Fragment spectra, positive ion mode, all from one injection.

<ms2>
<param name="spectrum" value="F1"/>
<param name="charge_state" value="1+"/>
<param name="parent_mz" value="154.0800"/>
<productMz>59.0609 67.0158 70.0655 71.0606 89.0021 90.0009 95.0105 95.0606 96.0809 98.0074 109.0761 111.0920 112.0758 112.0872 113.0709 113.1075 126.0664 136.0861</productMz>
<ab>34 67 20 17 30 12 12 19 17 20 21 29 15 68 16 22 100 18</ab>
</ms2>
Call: No confident match or formula. Observed at 454 s.

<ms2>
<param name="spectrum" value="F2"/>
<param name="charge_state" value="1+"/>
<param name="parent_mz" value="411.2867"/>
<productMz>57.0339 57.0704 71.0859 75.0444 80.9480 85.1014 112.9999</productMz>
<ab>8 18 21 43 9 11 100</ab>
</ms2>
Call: Tentatively mlpa(O-16:0), CCCCCCCCCCCCCCCCOCC(O)COP(=O)(O)OC or a related isomer (C20H43O6P, [M+H]+). Class: Glycerophospholipids. Confidence 0.64. Observed at 490 s.
Fragment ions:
  m/z 112.9999 CH6O4P+
  m/z 85.1014 C6H13+
  m/z 75.0444 C3H7O2+
  m/z 71.0859 C5H11+
  m/z 57.0704 C4H9+
  m/z 57.0339 C3H5O+
Possible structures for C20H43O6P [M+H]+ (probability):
  0.64 mlpa(O-16:0), CCCCCCCCCCCCCCCCOCC(O)COP(=O)(O)OC
  0.36 other

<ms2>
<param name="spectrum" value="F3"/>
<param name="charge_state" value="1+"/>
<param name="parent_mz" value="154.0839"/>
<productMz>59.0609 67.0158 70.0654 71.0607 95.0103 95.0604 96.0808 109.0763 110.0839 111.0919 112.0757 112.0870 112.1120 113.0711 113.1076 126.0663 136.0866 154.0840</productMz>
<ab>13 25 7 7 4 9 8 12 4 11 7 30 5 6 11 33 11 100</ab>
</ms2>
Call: Composition C6H13NNaO2+; not identified further. Another ion of the same compound would help confirm this. Observed at 474 s.

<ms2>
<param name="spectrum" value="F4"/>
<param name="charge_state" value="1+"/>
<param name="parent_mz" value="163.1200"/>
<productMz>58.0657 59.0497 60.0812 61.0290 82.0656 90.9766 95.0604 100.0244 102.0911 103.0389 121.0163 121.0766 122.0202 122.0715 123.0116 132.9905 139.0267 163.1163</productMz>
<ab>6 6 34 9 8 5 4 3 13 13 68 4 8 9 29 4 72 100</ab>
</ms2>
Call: Low-mass fragments fit 82.0656 C5H8N+, 60.0812 C3H10N+, 58.0657 C3H8N+. Observed at 428 s.

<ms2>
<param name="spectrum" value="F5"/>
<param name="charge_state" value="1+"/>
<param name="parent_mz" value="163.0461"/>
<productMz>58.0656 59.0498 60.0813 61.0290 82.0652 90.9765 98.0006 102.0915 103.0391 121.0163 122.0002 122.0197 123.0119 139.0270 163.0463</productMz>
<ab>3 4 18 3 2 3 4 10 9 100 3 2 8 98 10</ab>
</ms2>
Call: Low-mass fragments fit 103.0391 C4H7O3+. Observed at 412 s.

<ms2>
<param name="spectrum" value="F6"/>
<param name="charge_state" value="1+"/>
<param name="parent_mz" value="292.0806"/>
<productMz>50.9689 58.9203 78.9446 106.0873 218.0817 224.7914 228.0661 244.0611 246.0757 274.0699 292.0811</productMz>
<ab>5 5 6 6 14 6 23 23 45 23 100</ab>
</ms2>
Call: [M+H]+ of C14H13NO6; best candidate, uncertain: Lycoricidine, OC1=NC2C(=CC(O)C(O)C2O)c2cc3c(cc21)OCO3. Confidence 0.54. Observed at 408 s.
Fragment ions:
  m/z 292.0811 C14H14NO6+ (precursor)
  m/z 274.0699 C14H12NO5+ loss of H2O
  m/z 246.0757 C13H12NO4+ loss of CH2O2
  m/z 244.0611 C13H10NO4+ loss of CH4O2
  m/z 228.0661 C13H10NO3+ loss of CH2O2 + H2O
  m/z 218.0817 C12H12NO3+ loss of C2H2O3
Possible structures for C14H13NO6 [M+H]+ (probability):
  0.54 Lycoricidine, OC1=NC2C(=CC(O)C(O)C2O)c2cc3c(cc21)OCO3
  0.14 O=C1NC2C(=CCC(O)C2O)c2cc3c(c(O)c21)OCO3
  0.32 other

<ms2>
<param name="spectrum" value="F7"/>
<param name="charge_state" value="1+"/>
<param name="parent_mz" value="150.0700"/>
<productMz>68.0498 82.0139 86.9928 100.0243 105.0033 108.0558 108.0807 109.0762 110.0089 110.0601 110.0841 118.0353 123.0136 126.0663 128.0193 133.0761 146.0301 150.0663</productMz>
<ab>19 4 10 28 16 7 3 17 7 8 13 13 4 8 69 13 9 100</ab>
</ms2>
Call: No annotation. Observed at 433 s.

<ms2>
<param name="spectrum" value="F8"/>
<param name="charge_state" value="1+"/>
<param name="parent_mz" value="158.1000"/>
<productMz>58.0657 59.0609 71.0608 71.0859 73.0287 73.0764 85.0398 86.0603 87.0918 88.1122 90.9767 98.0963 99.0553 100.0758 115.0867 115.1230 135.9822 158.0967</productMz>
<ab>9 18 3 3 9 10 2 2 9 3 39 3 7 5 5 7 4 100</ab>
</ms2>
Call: Low-mass fragments fit 98.0963 C6H12N+, 71.0859 C5H11+, 59.0609 C2H7N2+, 58.0657 C3H8N+. Observed at 491 s.

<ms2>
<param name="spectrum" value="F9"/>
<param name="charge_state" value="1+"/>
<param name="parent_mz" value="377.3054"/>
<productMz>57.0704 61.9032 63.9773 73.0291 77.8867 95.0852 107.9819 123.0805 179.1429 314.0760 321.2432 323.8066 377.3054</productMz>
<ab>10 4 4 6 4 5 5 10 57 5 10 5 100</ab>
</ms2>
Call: Best ion formula, uncertain: C24H41O3+. Confidence 0.80. Observed at 407 s.
Fragment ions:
  m/z 377.3054 C24H41O3+ (precursor)
  m/z 321.2432 C20H33O3+ loss of C4H8
  m/z 179.1429 C12H19O+ loss of C12H22O2
  m/z 123.0805 C8H11O+
  m/z 95.0852 C7H11+
  m/z 73.0291 C3H5O2+
  m/z 57.0704 C4H9+
Possible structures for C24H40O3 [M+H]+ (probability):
  0.13 CCCCCc1oc(CCCCCCCCC=CC(=O)OCC)c(C)c1C
  0.03 CCCCCc1oc(C=CCCCCCCCCCC(=O)OC)c(C)c1C (in silico)
  0.84 other

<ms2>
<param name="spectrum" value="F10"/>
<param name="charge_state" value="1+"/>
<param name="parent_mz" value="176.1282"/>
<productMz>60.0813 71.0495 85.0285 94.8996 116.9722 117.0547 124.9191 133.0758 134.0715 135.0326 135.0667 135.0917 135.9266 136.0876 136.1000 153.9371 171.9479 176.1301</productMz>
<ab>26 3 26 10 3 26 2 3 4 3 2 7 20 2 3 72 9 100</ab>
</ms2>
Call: Mass differences fit C3H9N to 117.0547. Low-mass fragments fit 117.0547 C5H9O3+, 60.0813 C3H10N+. Observed at 438 s.

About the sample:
Source given for the study: environmental samples
Mass spectrometer: Q Exactive
Preparation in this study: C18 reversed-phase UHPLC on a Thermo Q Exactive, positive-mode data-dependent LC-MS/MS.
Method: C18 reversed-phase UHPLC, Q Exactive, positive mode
Project: EMP 500 Metabolomics
Tags: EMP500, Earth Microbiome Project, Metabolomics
